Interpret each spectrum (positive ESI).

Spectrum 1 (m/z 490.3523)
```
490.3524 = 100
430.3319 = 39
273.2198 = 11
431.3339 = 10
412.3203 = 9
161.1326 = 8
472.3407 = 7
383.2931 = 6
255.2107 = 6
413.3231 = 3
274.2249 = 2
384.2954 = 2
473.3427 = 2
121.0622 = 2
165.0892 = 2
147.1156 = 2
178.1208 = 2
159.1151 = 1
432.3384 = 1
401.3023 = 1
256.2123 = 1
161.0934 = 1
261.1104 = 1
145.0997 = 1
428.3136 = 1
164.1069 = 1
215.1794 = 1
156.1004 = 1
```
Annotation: Likely formula C29H47NO5 ([M+H]+, ion C29H48NO5+). Elutes at 3.9 min.

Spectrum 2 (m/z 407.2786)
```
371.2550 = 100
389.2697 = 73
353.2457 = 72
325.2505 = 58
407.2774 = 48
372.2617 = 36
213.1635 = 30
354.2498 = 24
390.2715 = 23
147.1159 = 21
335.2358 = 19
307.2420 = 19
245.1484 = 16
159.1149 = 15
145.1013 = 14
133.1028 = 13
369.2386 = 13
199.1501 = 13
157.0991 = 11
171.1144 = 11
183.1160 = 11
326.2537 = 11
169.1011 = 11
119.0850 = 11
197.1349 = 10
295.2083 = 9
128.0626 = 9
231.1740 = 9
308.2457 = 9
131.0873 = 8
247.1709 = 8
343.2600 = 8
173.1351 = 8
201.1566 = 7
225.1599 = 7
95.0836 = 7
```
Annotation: Likely 3-alpha-7-beta-12-keto, CC(CCC(=O)O)C1CCC2C3C(O)CC4CC(O)CCC4(C)C3CC(=O)C12C or a close isomer (C24H38O5, [M+H]+). Class: Steroids and steroid derivatives. Elutes at 3.9 min.
Fragment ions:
119.0850 C9H11+
145.1013 C11H13+
147.1159 C11H15+
169.1011 C13H13+
183.1160 C14H15+
213.1635 C16H21+
231.1740 C16H23O+
307.2420 C23H31+
325.2505 C23H33O+ loss of CH6O4
335.2358 C24H31O+ loss of H8O4
343.2600 C23H35O2+ loss of CH2O2 + H2O
353.2457 C24H33O2+ loss of 3 H2O
371.2550 C24H35O3+ loss of 2 H2O
372.2617 C24H36O3+•
407.2774 precursor
Chance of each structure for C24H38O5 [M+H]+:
3-alpha-7-beta-12-keto, CC(CCC(=O)O)C1CCC2C3C(O)CC4CC(O)CCC4(C)C3CC(=O)C12C (0.24)
CC(CCC(=O)O)C1CCC2C3C(=O)CC4CC(O)CCC4(C)C3C(O)CC12C (0.09)
3alpha,12beta-Dihydroxy-11-oxo-5beta-cholan-24-oic Acid, CC(CCC(=O)O)C1CCC2C3CCC4CC(O)CCC4(C)C3C(=O)C(O)C12C (0.08)
CC(CCC(=O)O)C1CC(=O)C2C3CCC4CC(O)CCC4(C)C3CC(O)C12C (0.03)
not listed (0.56)

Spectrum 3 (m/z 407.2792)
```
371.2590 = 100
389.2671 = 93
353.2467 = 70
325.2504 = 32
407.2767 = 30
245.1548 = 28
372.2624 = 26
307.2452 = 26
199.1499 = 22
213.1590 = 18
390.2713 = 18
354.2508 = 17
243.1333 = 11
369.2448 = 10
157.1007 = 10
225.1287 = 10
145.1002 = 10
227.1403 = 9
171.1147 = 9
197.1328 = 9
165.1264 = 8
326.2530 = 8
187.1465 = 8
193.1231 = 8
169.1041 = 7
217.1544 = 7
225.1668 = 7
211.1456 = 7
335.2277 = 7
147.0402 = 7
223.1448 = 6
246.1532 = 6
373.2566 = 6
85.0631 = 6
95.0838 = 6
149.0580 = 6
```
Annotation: Ion formula C24H39O5+; adduct and structure open. A better scan would help confirm this. Elutes at 4.0 min.

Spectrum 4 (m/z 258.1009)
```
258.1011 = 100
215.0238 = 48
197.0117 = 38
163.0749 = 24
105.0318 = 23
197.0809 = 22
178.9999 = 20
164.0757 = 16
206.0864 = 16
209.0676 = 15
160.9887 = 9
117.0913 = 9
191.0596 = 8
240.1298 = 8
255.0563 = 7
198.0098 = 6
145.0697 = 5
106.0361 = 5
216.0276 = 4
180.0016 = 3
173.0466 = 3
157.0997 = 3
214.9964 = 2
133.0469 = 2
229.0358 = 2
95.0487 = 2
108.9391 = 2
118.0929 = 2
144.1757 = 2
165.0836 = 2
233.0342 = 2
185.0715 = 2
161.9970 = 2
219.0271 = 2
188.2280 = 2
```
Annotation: Reads as calcium adduct ion (CaC10H20NO4+). Elutes at 4.0 min.

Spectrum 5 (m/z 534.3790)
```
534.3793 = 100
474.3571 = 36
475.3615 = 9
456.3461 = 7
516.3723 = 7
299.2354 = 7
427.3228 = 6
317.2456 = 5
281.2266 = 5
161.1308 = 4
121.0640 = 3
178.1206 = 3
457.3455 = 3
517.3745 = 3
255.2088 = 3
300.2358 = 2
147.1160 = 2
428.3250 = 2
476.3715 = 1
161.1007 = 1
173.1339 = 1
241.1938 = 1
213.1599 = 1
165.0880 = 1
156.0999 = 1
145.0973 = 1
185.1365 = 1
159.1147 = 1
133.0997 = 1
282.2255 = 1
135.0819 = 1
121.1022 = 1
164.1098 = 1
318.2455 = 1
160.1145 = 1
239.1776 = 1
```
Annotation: Likely formula C31H51NO6 ([M+H]+, ion C31H52NO6+). Elutes at 4.0 min.
Fragment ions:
121.0640 C8H9O+
147.1160 C11H15+
161.1308 C12H17+
255.2088 C19H27+
299.2354 C21H31O+
317.2456 C21H33O2+
456.3461 C29H46NO3+ loss of C2H6O3
474.3571 C29H48NO4+ loss of C2H4O2
534.3793 precursor

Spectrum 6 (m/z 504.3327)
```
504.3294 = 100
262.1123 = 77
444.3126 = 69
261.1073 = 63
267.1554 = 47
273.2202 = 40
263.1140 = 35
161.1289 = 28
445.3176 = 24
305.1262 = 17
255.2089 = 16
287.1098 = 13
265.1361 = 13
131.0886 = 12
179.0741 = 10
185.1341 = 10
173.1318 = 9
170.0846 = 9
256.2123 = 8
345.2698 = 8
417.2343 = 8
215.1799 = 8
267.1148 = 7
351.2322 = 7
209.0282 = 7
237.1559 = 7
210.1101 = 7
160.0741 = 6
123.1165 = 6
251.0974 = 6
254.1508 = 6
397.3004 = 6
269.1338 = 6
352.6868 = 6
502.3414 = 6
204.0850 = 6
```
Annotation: Ion formula probably C29H46NO6+. A better scan would help confirm this. Elutes at 4.0 min.

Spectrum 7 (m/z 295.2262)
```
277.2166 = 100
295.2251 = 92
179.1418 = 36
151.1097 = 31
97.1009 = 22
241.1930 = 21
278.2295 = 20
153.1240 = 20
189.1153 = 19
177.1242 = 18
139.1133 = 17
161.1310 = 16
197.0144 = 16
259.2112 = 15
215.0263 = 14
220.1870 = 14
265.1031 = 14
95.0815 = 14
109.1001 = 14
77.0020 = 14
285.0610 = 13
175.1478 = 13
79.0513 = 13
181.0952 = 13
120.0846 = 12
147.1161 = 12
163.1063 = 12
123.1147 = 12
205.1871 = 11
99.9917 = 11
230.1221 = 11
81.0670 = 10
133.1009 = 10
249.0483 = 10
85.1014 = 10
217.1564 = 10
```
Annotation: Ion formula C18H31O3+; adduct and structure open. Elutes at 4.0 min.

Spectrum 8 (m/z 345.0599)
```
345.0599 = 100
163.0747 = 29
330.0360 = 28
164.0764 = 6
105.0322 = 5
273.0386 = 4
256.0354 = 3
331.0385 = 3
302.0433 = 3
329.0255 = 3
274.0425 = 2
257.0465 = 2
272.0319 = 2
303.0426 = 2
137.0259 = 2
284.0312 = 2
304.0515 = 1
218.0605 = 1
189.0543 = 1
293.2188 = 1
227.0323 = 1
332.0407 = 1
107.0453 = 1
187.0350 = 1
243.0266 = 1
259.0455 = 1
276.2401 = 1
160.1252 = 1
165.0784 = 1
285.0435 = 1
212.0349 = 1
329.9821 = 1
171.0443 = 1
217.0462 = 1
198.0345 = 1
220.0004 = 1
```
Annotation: Ion formula C17H13O8+; adduct and structure open. A better scan would help confirm this. Elutes at 4.1 min.
Fragment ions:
105.0322 C7H5O+
189.0543 C11H9O3+
273.0386 C14H9O6+ loss of C3H4O2
329.0255 C16H9O8+ loss of CH4
330.0360 C16H10O8+•
345.0599 precursor

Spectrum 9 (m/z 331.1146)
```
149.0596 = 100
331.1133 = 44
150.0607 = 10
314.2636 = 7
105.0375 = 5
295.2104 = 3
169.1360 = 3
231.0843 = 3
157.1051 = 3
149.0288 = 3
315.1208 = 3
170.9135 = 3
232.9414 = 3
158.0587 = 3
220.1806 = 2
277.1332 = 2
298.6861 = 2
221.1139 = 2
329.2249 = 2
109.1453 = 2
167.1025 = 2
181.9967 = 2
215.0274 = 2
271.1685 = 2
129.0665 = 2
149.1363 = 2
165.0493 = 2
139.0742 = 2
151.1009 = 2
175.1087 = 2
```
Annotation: Ion formula probably C16H20NaO6+. Elutes at 4.1 min.
Fragment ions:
149.0596 C9H9O2+
331.1133 precursor

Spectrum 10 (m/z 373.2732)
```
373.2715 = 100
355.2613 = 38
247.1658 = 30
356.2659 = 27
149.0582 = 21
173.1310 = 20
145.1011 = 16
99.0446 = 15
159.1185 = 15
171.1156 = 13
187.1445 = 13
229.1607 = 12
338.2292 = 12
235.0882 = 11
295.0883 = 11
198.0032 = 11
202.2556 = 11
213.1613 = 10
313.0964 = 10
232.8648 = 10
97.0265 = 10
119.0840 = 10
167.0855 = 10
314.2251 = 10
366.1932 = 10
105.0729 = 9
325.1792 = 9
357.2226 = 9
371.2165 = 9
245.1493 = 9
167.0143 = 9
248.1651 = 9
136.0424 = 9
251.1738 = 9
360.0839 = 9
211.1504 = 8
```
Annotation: Ion formula C24H37O3+; adduct and structure open. Elutes at 4.1 min.

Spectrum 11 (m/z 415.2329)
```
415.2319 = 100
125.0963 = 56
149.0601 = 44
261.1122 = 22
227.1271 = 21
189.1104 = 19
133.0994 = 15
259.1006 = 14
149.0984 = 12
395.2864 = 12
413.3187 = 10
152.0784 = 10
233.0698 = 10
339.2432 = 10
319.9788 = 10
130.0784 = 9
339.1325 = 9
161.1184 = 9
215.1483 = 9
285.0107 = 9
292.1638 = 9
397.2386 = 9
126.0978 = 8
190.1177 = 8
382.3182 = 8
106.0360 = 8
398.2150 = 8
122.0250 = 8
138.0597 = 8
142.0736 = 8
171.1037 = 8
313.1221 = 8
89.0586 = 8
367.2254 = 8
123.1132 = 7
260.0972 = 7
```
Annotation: Ion formula probably C21H35O8+. A better scan would help confirm this. Elutes at 4.2 min.

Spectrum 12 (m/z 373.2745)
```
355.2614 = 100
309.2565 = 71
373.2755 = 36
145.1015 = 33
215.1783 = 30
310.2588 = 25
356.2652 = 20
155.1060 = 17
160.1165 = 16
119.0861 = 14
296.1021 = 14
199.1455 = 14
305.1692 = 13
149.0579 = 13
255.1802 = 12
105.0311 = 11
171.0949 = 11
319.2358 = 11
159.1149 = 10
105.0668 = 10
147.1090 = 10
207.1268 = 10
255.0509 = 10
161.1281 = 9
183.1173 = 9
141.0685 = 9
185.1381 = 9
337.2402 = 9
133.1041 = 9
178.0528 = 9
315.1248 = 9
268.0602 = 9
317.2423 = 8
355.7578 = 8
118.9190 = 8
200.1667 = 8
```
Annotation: Ion formula C24H37O3+; adduct and structure open. Elutes at 4.2 min.

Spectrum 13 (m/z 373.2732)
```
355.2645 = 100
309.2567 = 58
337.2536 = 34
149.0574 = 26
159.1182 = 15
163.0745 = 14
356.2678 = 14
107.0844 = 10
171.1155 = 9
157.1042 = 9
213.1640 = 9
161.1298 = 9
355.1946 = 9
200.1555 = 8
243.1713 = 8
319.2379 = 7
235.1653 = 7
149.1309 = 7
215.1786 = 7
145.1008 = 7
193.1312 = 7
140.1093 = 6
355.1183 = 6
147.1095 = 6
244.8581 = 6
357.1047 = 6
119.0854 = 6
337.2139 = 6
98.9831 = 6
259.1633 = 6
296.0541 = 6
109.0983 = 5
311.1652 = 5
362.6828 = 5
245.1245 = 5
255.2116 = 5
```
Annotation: Ion formula C24H37O3+; adduct and structure open. Elutes at 4.2 min.

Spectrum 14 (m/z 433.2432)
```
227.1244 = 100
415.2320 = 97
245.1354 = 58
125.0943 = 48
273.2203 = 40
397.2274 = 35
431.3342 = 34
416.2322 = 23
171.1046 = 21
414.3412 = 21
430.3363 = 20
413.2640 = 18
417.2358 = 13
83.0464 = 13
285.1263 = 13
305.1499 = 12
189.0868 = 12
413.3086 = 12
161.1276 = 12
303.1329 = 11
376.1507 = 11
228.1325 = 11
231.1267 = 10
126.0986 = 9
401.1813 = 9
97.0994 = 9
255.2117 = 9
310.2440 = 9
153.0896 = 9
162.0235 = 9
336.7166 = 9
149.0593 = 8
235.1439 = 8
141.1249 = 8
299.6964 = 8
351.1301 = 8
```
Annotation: Ion formula C21H37O9+; adduct and structure open. A better scan would help confirm this. Much of the strong signal is not assigned to this ion. Elutes at 4.2 min.

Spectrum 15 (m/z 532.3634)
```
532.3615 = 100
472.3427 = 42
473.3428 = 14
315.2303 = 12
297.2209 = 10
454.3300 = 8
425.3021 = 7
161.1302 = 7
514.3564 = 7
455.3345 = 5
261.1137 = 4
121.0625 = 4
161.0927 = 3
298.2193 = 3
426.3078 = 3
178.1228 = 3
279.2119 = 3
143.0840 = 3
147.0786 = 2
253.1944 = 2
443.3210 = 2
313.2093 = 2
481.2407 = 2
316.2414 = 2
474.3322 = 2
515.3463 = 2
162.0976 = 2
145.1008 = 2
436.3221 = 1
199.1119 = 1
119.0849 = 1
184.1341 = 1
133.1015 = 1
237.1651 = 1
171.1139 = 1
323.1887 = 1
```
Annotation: Ion formula probably C31H50NO6+. A better scan would help confirm this. Elutes at 4.2 min.

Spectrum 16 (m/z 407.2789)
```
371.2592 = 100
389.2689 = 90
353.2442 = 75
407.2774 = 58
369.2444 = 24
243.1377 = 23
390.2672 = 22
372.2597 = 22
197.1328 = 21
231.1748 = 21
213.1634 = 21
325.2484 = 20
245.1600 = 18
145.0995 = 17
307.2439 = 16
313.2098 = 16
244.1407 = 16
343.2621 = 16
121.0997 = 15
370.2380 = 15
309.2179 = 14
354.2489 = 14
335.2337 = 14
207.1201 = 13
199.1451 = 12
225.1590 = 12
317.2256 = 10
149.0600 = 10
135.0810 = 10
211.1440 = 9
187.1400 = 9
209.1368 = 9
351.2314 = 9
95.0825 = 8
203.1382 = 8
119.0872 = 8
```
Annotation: Ion formula C24H39O5+; adduct and structure open. A better scan would help confirm this. Elutes at 4.3 min.

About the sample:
Source: Homo sapiens
Acquired on: maXis
Preparation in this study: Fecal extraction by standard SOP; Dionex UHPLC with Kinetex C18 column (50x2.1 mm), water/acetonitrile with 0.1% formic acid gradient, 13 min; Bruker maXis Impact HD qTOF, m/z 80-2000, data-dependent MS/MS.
Material: feces
Data set: Danone fermentation study
Tags: fecal, fermentation, fermented foods
Repository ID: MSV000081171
